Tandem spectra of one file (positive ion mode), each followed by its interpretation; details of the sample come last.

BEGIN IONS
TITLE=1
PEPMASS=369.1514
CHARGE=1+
369.152 100 C16H26NaO8+ precursor
114.091 4
67.054 3 C5H7+
91.054 3 C7H7+
208.133 2
69.070 2 C5H9+
284.085 2
309.131 2 C14H22NaO6+
96.080 1
95.049 1 C6H7O+
77.890 1
END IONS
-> C16H26NaO8+; most likely C16H26O8 as [M+Na]+. No structure assigned. This scan alone may not settle the call. (p = 0.93). RT 5.6 min. CE 60.

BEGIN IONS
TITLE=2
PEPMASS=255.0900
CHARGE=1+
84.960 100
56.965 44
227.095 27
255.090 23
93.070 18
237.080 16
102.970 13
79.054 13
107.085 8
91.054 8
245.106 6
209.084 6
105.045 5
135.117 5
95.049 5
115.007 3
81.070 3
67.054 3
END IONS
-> Neutral losses: H2O to 237.080, CO to 227.095. By mass alone: 135.117 C10H15+, 107.085 C8H11+, 105.045 C6H5N2+, 93.070 C7H9+, 91.054 C7H7+, 79.054 C6H7+. No confident formula. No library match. RT 5.6 min. CE 60.

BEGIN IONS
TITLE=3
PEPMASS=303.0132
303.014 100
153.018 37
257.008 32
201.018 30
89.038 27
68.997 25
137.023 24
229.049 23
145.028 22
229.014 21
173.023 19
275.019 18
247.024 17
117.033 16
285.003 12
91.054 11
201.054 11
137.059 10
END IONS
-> Composition C14H7O8+; not identified further. The spectrum may be mixed. RT 5.6 min. CE 60.

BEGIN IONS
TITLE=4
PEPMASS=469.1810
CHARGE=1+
191.081 100 C10H11N2O2+
307.129 33 C15H19N2O5+
81.033 30 C5H5O+
118.065 26 C8H8N+
147.092 24 C9H11N2+
325.139 20 C15H21N2O6+
173.071 19 C10H9N2O+
69.033 15 C4H5O+
145.076 15 C9H9N2+
91.054 10 C7H7+
99.044 10 C5H7O2+
175.086 9 C10H11N2O+
109.028 9 C6H5O2+
289.118 9 C15H17N2O4+
116.049 9 C8H6N+
192.085 6
71.049 6 C4H7O+
53.039 5 C4H5+
END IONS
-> Ion formula probably C21H29N2O10+. This scan alone may not settle the call. (p = 0.83). RT 5.7 min. CE 60.

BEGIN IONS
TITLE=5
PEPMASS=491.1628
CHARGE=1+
429.163 100 C20H26N2NaO7+
491.162 69 C21H28N2NaO10+ precursor
347.121 18 C15H20N2NaO6+
430.166 14
431.143 9 C19H24N2NaO8+
329.109 6
411.152 5 C20H24N2NaO6+
389.130 4
473.152 4
371.121 3
357.114 2
348.124 2
END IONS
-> Ion formula probably C21H28N2NaO10+. This ion alone may not settle the call. (p = 0.83). RT 5.7 min. CE 60.

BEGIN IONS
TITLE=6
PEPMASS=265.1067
219.147 100
115.054 99 C9H7+
173.060 92 C11H9O2+
145.065 84 C10H9O+
117.070 78 C9H9+
190.062 51 C11H10O3+•
217.086 44 C13H13O3+
156.057 37 C11H8O+•
155.060 35
205.086 35 C12H13O3+
91.054 30 C7H7+
128.062 29 C10H8+•
131.049 20 C9H7O+
147.044 19 C9H7O2+
102.046 18 C8H6+•
203.071 15 C12H11O3+
238.141 13
237.158 12
END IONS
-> Ion formula probably C14H17O5+. (p = 0.61) The spectrum may be mixed. RT 5.7 min. CE 60.
Ranked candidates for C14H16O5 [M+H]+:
  37% COC(=O)C=CC=Cc1cc(OC)c(O)c(OC)c1
  63% something else

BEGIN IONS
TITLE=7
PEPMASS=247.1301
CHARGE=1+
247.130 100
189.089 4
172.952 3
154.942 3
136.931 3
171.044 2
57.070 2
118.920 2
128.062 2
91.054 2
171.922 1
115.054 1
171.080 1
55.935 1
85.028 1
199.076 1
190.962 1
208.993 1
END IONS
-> Composition C13H20NaO3+; not identified further. This ion alone may not settle the call. RT 5.8 min. CE 60.

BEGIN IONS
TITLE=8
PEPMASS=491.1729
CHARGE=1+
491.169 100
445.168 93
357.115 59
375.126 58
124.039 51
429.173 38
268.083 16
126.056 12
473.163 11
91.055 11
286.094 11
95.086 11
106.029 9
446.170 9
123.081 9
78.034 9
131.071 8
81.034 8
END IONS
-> Neutral losses: H2O to 473.163, CH2O2 to 445.168. By mass alone: 124.039 C6H6NO2+, 95.086 C7H11+, 91.055 C7H7+, 81.034 C5H5O+, 78.034 C5H4N+. No confident formula. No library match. RT 5.8 min. CE 60.

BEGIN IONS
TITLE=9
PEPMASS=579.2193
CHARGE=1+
579.220 100 C30H36NaO10+ precursor
204.076 9 C10H13NaO3+•
397.125 4 C20H22NaO7+
215.068 3 C11H12NaO3+
381.132 2 C22H21O6+
205.083 2 C10H14NaO3+
91.054 2 C7H7+
123.044 2 C7H7O2+
245.078 1 C12H14NaO4+
246.087 1
159.041 1 C8H8NaO2+
141.103 1
227.067 1 C12H12NaO3+
170.162 1
169.137 1
356.679 1
END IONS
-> Ion formula probably C30H36NaO10+. (p = 0.62). RT 5.9 min. CE 60.
Ranked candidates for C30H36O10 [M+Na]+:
  20% COC1=CC2(C=CC1=O)C(CO)C(c1ccc(O)c(OC)c1)OC2C(CO)Oc1ccc(CCCO)cc1OC
  80% something else

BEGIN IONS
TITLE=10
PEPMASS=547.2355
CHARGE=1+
547.236 100 C23H40NaO13+ precursor
485.235 15 C22H38NaO10+
487.213 3 C21H36NaO11+
486.241 2
231.095 1
374.315 1
341.650 1
209.011 1
131.086 1 C10H11+
66.022 1
END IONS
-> C23H40NaO13+; most likely C23H40O13 as [M+Na]+. No structure assigned. This ion alone may not settle the call. (p = 0.78). RT 5.9 min. CE 60.

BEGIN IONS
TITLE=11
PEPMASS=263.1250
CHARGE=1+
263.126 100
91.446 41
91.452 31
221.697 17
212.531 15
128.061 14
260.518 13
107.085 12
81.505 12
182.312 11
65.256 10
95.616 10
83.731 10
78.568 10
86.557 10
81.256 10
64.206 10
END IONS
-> Composition C13H20NaO4+; not identified further. This ion alone may not settle the call. Much of the strong signal is not assigned to this ion. RT 5.9 min. CE 60.

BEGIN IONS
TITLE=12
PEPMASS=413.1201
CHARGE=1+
413.121 100 C20H22NaO8+ precursor
105.070 6 C8H9+
91.054 6 C7H7+
380.056 5
395.159 4
185.172 4
79.055 3 C6H7+
61.028 3 C2H5O2+
END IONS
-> Ion formula probably C20H22NaO8+. This scan alone may not settle the call. (p = 0.88). RT 6.0 min. CE 60.

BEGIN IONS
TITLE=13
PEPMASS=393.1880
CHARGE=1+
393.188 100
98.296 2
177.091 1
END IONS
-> Composition C19H30NaO7+; not identified further. This ion alone may not settle the call. RT 6.0 min. CE 60.

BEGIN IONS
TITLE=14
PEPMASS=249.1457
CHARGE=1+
249.146 100 C13H22NaO3+ precursor
91.054 12 C7H7+
121.065 11 C8H9O+
115.054 9 C9H7+
56.965 9
58.960 9
103.054 8 C8H7+
131.086 7 C10H11+
129.069 6 C10H9+
98.975 6
84.960 5
199.075 5
105.070 5 C8H9+
128.062 4
95.049 4 C6H7O+
203.070 4
93.070 4 C7H9+
131.049 3
END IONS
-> C13H22NaO3+; most likely C13H22O3 as [M+Na]+. No structure assigned. This ion alone may not settle the call. (p = 0.87). RT 6.0 min. CE 60.

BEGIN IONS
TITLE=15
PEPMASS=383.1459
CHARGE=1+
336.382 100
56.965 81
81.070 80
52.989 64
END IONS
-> Ion formula probably C20H24NaO6+. This scan alone may not settle the call. RT 6.1 min. CE 60.

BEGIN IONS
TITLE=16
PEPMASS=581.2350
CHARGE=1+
581.235 100 C30H38NaO10+ precursor
159.042 17 C8H8NaO2+
384.154 13 C20H25NaO6+•
385.160 3
111.042 2 C4H8NaO2+
575.599 1
91.054 1 C7H7+
414.106 1
79.054 1 C6H7+
105.070 1 C8H9+
114.013 1
78.895 1
92.944 1
86.041 1
56.016 1
END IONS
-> C30H38NaO10+; most likely C30H38O10 as [M+Na]+. No structure assigned. (p = 0.90). RT 6.1 min. CE 60.
Ranked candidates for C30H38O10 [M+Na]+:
  51% COc1cc(CC(CO)C(CO)Cc2ccc(OC(CO)C(O)c3ccc(O)c(OC)c3)c(OC)c2)ccc1O
  49% something else

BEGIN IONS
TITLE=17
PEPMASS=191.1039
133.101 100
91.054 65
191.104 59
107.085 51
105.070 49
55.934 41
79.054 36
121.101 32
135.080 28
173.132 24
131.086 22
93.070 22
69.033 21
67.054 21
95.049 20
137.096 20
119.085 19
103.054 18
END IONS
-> By mass alone: 137.096 C9H13O+, 135.080 C9H11O+, 121.101 C9H13+, 119.085 C9H11+, 107.085 C8H11+, 95.049 C6H7O+, 93.070 C7H9+, 79.054 C6H7+, 69.033 C4H5O+, 67.054 C5H7+. Formula candidates: C10H16NaO2+, score 0.18. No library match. RT 6.2 min. CE 60.

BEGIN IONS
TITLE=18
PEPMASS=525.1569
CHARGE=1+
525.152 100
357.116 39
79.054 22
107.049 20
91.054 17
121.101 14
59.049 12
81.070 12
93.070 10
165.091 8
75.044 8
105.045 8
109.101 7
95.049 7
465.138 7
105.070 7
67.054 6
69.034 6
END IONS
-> Formula candidates: C22H30NaO13+, score 0.56. The first would be C22H30O13 as [M+Na]+. Assuming C22H30NaO13+: main product ions: 465.138 C22H25O11+, 357.116 C14H22NaO9+, 165.091 C10H13O2+, 121.101 C9H13+, 109.101 C8H13+, 107.049 C7H7O+, 105.070 C8H9+, 95.049 C6H7O+, 93.070 C7H9+, 91.054 C7H7+, 81.070 C6H9+, 79.054 C6H7+, 75.044 C3H7O2+, 69.034 C4H5O+, 67.054 C5H7+, 59.049 C3H7O+. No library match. RT 6.2 min. CE 60.

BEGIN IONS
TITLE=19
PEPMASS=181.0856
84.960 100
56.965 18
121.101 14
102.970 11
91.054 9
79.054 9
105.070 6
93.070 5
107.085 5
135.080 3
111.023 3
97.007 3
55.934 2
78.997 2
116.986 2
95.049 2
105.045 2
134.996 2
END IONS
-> Composition C10H13O3+; not identified further. This scan alone may not settle the call. Much of the strong signal is not assigned to this ion. The spectrum may be mixed. RT 6.2 min. CE 60.

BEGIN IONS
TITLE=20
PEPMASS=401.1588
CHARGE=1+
330.110 100 C18H18O6+•
315.086 71 C17H15O6+
208.052 70 C14H8O2+•
167.070 47 C9H11O3+
152.062 41 C12H8+•
269.081 29 C16H13O4+
107.049 21 C7H7O+
254.057 20 C15H10O4+•
343.118 19 C19H19O6+
236.047 18 C15H8O3+•
165.070 18 C13H9+
180.057 16 C13H8O+•
156.057 16 C11H8O+•
193.065 16 C14H9O+
189.070 15 C15H9+
128.062 15 C10H8+•
383.149 15 C22H23O6+
282.089 15 C17H14O4+•
END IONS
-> Likely syringaresinol, COc1cc(C2OCC3C(c4cc(OC)c(O)c(OC)c4)OCC23)cc(OC)c1O or a close isomer (C22H26O8, [M+H-H2O]+). (p = 0.72). RT 6.3 min. CE 60.
Ranked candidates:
  29% syringaresinol, COc1cc(C2OCC3C(c4cc(OC)c(O)c(OC)c4)OCC23)cc(OC)c1O as [M+H-H2O]+
  4% COc1cc(-c2oc(-c3cc(OC)c(O)c(OC)c3)c(C)c2C)cc(OC)c1O as [M+H]+
  67% something else

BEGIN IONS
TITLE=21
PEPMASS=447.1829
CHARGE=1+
447.183 100 C18H32NaO11+ precursor
387.162 5 C16H28NaO9+
317.121 3 C12H22NaO8+
93.070 1 C7H9+
81.070 1 C6H9+
275.110 1 C10H20NaO7+
79.054 1 C6H7+
85.028 1 C4H5O2+
69.034 1 C4H5O+
91.054 1 C7H7+
213.073 1 C8H14NaO5+
105.045 1
END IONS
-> C18H32NaO11+; most likely C18H32O11 as [M+Na]+. No structure assigned. (p = 0.86). RT 6.4 min. CE 60.

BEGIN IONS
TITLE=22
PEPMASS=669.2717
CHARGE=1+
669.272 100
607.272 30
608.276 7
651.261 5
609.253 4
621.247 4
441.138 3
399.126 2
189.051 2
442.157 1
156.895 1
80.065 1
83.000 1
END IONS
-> Neutral losses: H2O to 651.261. Formula candidates: C35H43FN2O8P+, score 0.50. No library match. RT 6.4 min. CE 60.

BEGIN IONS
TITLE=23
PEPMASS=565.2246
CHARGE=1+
565.225 100 C26H38NaO12+ precursor
480.159 5 C21H29NaO11+•
481.161 1
381.115 1 C16H22NaO9+
180.035 1
157.157 1
265.069 1 C11H14NaO6+
506.347 1
62.911 1
END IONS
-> C26H38NaO12+; most likely C26H38O12 as [M+Na]+. No structure assigned. This scan alone may not settle the call. (p = 0.92). RT 6.4 min. CE 60.
Ranked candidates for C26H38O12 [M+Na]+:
  14% C=CC(C)(O)CCC=C(C)C(=O)OCC1OC(OCC(O)C(O)c2ccc(O)c(OC)c2)C(O)C(O)C1O
  86% something else

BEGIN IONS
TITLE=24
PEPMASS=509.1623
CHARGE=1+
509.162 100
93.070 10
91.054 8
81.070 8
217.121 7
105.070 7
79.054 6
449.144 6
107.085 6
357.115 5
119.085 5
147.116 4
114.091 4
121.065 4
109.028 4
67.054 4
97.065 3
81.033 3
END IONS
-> By mass alone: 147.116 C11H15+, 121.065 C8H9O+, 119.085 C9H11+, 114.091 C6H12NO+, 109.028 C6H5O2+, 107.085 C8H11+, 105.070 C8H9+, 97.065 C6H9O+, 93.070 C7H9+, 91.054 C7H7+, 81.070 C6H9+, 81.033 C5H5O+, 79.054 C6H7+, 67.054 C5H7+. No confident formula. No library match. RT 6.4 min. CE 60.

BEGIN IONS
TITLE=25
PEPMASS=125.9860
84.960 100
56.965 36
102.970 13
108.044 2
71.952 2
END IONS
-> Probably not a sample metabolite as such: calcium adduct ion, CaC3H4NO2+. (p = 0.65). RT 6.4 min. CE 60.

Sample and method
Source: Quercus ilex
Acquired on: Thermo Q Exactive Orbitrap
Sample metadata: time: day 12; treatment: combined stress (P. cinnamomi inoculation plus drought); material: leaf; method: positive mode; chromatography: Reversed phase; ACQUITY UPLC BEH C18 (100 x 2.1mm,1.7um)
Project: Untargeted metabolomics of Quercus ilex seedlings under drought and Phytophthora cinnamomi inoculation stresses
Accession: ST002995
